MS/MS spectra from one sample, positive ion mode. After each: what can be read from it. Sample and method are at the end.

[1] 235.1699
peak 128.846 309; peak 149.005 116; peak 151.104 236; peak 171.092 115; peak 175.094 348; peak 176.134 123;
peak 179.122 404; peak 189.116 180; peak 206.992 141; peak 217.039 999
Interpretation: No confident formula. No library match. Retention time: 1.2 min.

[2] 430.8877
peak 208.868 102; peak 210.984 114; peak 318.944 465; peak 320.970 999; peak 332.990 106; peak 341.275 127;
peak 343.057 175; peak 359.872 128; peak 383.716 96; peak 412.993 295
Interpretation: Reads as inorganic or metal-containing ion. This scan alone may not settle the call. (p = 0.78). Retention time: 1.2 min.

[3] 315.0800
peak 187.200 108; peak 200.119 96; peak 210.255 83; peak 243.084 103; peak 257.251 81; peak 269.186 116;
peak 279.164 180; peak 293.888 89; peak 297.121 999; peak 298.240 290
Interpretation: Best ion formula, uncertain: C10H16N2NaO8+. This ion alone may not settle the call. Some main peaks are unassigned, so the spectrum may be mixed. Retention time: 2.6 min.

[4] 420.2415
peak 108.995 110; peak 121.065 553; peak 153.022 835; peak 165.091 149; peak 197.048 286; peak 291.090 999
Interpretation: Tentatively entsufon, CC(C)(C)CC(C)(C)c1ccc(OCCOCCOCCS(=O)(=O)O)cc1 or a related isomer (C20H34O6S, [M+NH4]+). Likely class: Benzene and substituted derivatives. (p = 0.53). Retention time: 2.8 min.
Peak assignments: 291.090 C12H19O6S+; 197.048 C6H13O5S+; 165.091 C10H13O2+; 153.022 C4H9O4S+; 121.065 C8H9O+; 108.995 C2H5O3S+
Chance of each structure for C20H34O6S [M+NH4]+: entsufon, CC(C)(C)CC(C)(C)c1ccc(OCCOCCOCCS(=O)(=O)O)cc1: 0.49; not listed: 0.51

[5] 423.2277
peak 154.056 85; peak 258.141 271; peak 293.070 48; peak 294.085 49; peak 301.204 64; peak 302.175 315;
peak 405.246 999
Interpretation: The ion is C25H31N2O4+. This scan alone may not settle the call. Some main peaks are unassigned, so the spectrum may be mixed. Retention time: 2.8 min.

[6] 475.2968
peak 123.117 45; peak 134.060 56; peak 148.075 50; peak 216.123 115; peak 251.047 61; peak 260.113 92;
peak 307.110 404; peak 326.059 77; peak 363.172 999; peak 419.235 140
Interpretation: Best ion formula, uncertain: C28H44O4P+. The call may need more than this one scan. (p = 0.72). Retention time: 2.9 min.
Peak assignments: 419.235 C24H36O4P+ (loss of C4H8); 363.172 C20H28O4P+; 307.110 C16H20O4P+; 251.047 C12H12O4P+; 123.117 C9H15+
Chance of each structure for C28H43O4P [M+H]+: bis(2,4-ditert-butylphenyl) hydrogen phosphate, CC(C)(C)c1ccc(OP(=O)(O)Oc2ccc(C(C)(C)C)cc2C(C)(C)C)c(C(C)(C)C)c1: 0.22; bis(3,5-ditert-butyl-4-hydroxyphenyl)phosphinic acid, CC(C)(C)c1cc(P(=O)(O)c2cc(C(C)(C)C)c(O)c(C(C)(C)C)c2)cc(C(C)(C)C)c1O: 0.04; CC(C)(C)c1cc(-c2cc(C(C)(C)C)cc(C(C)(C)C)c2OP(O)O)c(O)c(C(C)(C)C)c1: 0.03; bis(3,5-ditert-butylphenyl) hydrogen phosphate, CC(C)(C)c1cc(OP(=O)(O)Oc2cc(C(C)(C)C)cc(C(C)(C)C)c2)cc(C(C)(C)C)c1: 0.03; not listed: 0.68

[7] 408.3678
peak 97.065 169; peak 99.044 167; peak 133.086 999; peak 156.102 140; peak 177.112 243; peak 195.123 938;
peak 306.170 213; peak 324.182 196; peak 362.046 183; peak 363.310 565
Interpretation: Tentatively 2-[2-[2-(2-tetradecoxyethoxy)ethoxy]ethoxy]ethanol, CCCCCCCCCCCCCCOCCOCCOCCOCCO or a related isomer (C22H46O5, [M+NH4]+). (p = 0.59). Retention time: 2.9 min.
Peak assignments: 363.310 C20H43O5+ (loss of C2H7N); 195.123 C8H19O5+; 156.102 C8H14NO2+; 99.044 C5H7O2+; 97.065 C6H9O+
Chance of each structure for C22H46O5 [M+NH4]+: 2-[2-[2-(2-tetradecoxyethoxy)ethoxy]ethoxy]ethanol, CCCCCCCCCCCCCCOCCOCCOCCOCCO: 0.59; not listed: 0.41

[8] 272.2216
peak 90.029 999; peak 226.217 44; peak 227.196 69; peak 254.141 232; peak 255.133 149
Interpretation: Best ion formula, uncertain: C15H30NO3+. Some main peaks are unassigned, so the spectrum may be mixed. Retention time: 3.0 min.

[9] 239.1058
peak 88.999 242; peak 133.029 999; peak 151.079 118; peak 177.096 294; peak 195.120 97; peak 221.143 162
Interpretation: Ranked ion formulas (unconfirmed): C16H15O2+ (score 0.15, explains 26%). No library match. Retention time: 3.0 min.

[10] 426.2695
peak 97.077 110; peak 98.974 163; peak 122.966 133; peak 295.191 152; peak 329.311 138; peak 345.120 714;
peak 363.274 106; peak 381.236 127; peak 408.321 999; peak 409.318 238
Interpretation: Best ion formula, uncertain: C19H40NO9+. This scan alone may not settle the call. Some main peaks are unassigned, so the spectrum may be mixed. Retention time: 3.1 min.

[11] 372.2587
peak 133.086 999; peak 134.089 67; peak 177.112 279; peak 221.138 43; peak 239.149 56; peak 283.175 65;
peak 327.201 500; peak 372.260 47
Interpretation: Best ion formula, uncertain: C16H38NO8+. (p = 0.57). Retention time: 3.2 min.
Peak assignments: 372.260 C16H38NO8+ (precursor); 327.201 C14H31O8+ (loss of C2H7N); 283.175 C12H27O7+ (loss of C4H11NO); 239.149 C10H23O6+; 177.112 C8H17O4+; 133.086 C6H13O3+
Chance of each structure for C16H34O8 [M+NH4]+: CCOCCOCCOCCOCCOCCOCCOCCO: 0.28; CCC(O)COCCOCCOCCOCCOCCOCCO: 0.05; not listed: 0.67

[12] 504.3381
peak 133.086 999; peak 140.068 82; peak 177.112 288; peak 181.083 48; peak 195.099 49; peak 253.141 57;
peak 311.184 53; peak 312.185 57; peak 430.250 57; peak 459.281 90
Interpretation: Ion C22H50NO11+, likely [M+NH4]+ of C22H46O11; structure open. (p = 0.74). Retention time: 3.2 min.
Peak assignments: 459.281 C20H43O11+ (loss of C2H7N); 177.112 C8H17O4+; 133.086 C6H13O3+
Chance of each structure for C22H46O11 [M+NH4]+: OCCOCCOCCOCCOCCCCOCCOCCOCCOCCOCCO: 0.39; not listed: 0.61

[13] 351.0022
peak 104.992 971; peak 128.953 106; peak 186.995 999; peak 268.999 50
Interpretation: Reads as salt cluster ion (C8H12O8Na5+). (p = 0.97). Retention time: 3.4 min.

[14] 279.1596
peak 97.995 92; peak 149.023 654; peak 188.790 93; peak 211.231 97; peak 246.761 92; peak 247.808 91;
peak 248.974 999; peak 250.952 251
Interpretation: Best ion formula, uncertain: C16H23O4+. Retention time: 3.6 min.

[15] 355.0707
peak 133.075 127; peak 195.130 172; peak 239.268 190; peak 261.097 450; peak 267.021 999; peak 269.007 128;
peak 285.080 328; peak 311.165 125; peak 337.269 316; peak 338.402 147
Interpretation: Reads as siloxane background ion. This scan alone may not settle the call. (p = 0.93). Retention time: 3.7 min.

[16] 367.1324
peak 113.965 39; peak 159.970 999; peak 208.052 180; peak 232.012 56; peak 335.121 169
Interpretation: Tentatively COC(=O)C(NC(=O)Cc1ccccc1)C1NC(C(=O)O)C(C)(C)S1 (C17H22N2O5S, [M+H]+). This scan alone may not settle the call. (p = 0.67). Retention time: 3.8 min.
Peak assignments: 159.970 C4H2NO4S+
Chance of each structure for C17H22N2O5S [M+H]+: COC(=O)C(NC(=O)Cc1ccccc1)C1NC(C(=O)O)C(C)(C)S1: 0.67; not listed: 0.33

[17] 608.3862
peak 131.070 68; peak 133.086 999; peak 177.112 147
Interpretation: Tentatively HO-PEG13-OH, OCCOCCOCCOCCOCCOCCOCCOCCOCCOCCOCCOCCOCCO (C26H54O14, [M+NH4]+). Likely class: Organooxygen compounds. (p = 0.62). Retention time: 3.9 min.
Peak assignments: 177.112 C8H17O4+; 133.086 C6H13O3+; 131.070 C6H11O3+
Chance of each structure for C26H54O14 [M+NH4]+: HO-PEG13-OH, OCCOCCOCCOCCOCCOCCOCCOCCOCCOCCOCCOCCOCCO: 0.62; not listed: 0.38

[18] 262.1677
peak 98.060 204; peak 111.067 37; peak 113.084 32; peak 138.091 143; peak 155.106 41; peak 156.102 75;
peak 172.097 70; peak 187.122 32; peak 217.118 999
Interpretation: Low-mass fragments fit 98.060 C5H8NO+. No confident formula. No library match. Retention time: 4.2 min.

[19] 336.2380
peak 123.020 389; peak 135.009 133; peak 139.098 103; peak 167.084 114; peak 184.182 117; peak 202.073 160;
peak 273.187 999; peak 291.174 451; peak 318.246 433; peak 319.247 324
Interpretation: Low-mass fragments fit 139.098 C6H11N4+. No confident formula. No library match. Retention time: 4.3 min.

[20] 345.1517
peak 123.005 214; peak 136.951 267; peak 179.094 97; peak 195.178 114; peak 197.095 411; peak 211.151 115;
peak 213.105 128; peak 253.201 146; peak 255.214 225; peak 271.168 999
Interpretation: Best ion formula, uncertain: C14H26NaO8+. This scan alone may not settle the call. Some main peaks are unassigned, so the spectrum may be mixed. Retention time: 4.5 min.

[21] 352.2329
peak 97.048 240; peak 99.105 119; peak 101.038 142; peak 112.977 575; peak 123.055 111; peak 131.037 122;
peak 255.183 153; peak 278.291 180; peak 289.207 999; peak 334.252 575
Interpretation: Best ion formula, uncertain: C16H34NO7+. This scan alone may not settle the call. Some main peaks are unassigned, so the spectrum may be mixed. Retention time: 4.5 min.

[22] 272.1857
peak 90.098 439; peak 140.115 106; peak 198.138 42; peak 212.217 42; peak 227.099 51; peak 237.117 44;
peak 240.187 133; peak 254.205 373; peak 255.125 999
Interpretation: Best ion formula, uncertain: C14H26NO4+. This scan alone may not settle the call. Some main peaks are unassigned, so the spectrum may be mixed. Retention time: 4.5 min.

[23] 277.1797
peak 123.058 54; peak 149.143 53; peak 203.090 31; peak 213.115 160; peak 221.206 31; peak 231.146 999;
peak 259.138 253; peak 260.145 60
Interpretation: The ion is C17H25O3+. This scan alone may not settle the call. Some main peaks are unassigned, so the spectrum may be mixed. Retention time: 4.6 min.

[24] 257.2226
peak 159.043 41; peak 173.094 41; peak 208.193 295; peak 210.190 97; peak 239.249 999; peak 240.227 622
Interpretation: Best ion formula, uncertain: C14H29N2O2+. This scan alone may not settle the call. Some main peaks are unassigned, so the spectrum may be mixed. Retention time: 4.7 min.

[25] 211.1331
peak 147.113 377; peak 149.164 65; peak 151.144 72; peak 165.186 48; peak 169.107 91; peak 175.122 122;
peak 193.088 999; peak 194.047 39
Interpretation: The ion is C12H19O3+. This scan alone may not settle the call. Some main peaks are unassigned, so the spectrum may be mixed. Retention time: 4.7 min.

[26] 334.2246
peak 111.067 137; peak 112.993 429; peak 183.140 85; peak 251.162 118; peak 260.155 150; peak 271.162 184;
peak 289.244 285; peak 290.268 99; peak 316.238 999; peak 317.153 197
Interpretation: No confident formula. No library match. Retention time: 5.4 min.

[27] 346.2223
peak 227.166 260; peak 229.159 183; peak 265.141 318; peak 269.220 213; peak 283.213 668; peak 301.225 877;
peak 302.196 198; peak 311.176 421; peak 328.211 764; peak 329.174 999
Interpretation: Mass differences fit H2O to 328.211. No confident formula. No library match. Retention time: 5.5 min.

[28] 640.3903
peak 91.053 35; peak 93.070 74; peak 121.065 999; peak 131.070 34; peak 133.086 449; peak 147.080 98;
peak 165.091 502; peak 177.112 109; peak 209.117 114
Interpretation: [M+NH4]+ of C30H54O13, probably OCCOCCOCCOCCOCCOCCOCCOCCOCCOCCOCCOCCOc1ccccc1. Likely class: Phenol ethers. (p = 0.73). Retention time: 5.6 min.
Peak assignments: 209.117 C12H17O3+ from *CCOCCOCCOc1ccccc1; 177.112 C8H17O4+ from *CCOCCOCCOCCO; 165.091 C10H13O2+ from *CCOCCOc1ccccc1; 147.080 C10H11O+; 133.086 C6H13O3+ from *CCOCCOCCO; 121.065 C8H9O+ from *CCOc1ccccc1; 93.070 C7H9+
Chance of each structure for C30H54O13 [M+NH4]+: OCCOCCOCCOCCOCCOCCOCCOCCOCCOCCOCCOCCOc1ccccc1: 0.73; not listed: 0.27

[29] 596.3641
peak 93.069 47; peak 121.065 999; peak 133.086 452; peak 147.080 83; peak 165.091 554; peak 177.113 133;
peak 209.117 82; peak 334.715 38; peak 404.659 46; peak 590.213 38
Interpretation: [M+NH4]+ of C28H50O12, probably OCCOCCOCCOCCOCCOCCOCCOCCOCCOCCOCCOc1ccccc1. Likely class: Phenol ethers. (p = 0.73). Retention time: 5.6 min.
Peak assignments: 209.117 C12H17O3+ from *CCOCCOCCOc1ccccc1; 177.113 C8H17O4+ from *CCOCCOCCOCCO; 165.091 C10H13O2+ from *CCOCCOc1ccccc1; 147.080 C10H11O+; 133.086 C6H13O3+ from *CCOCCOCCO; 121.065 C8H9O+ from *CCOc1ccccc1; 93.069 C7H9+
Chance of each structure for C28H50O12 [M+NH4]+: OCCOCCOCCOCCOCCOCCOCCOCCOCCOCCOCCOc1ccccc1: 0.73; not listed: 0.27

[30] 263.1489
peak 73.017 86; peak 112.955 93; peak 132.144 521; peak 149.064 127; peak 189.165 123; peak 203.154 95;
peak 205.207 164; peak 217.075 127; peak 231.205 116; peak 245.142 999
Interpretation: No confident formula. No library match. Retention time: 5.9 min.

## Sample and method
Sample origin: Homo sapiens
Mass spectrometer: LTQ Orbitrap Velos
Preparation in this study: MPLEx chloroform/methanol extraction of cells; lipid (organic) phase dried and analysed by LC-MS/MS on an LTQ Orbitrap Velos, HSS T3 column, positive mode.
Material: primary lung fibroblasts
Method: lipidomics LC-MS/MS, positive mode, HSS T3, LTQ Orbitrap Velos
Treatment: mock infection (no virus)
Time: 48 h
Data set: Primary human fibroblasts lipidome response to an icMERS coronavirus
